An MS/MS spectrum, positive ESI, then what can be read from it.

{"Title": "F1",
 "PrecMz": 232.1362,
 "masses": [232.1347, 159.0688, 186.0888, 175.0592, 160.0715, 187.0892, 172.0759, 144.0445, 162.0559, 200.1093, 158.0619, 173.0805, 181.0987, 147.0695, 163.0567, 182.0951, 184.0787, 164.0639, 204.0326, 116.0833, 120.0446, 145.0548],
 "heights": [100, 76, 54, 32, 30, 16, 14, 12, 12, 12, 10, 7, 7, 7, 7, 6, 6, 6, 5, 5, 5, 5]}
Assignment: C14H18NO2+; most likely C14H17NO2 as [M+H]+. No structure assigned. Retention 3.4 min.

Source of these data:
Species: Pseudomonas aeruginosa
Acquired on: microTOF LC
Run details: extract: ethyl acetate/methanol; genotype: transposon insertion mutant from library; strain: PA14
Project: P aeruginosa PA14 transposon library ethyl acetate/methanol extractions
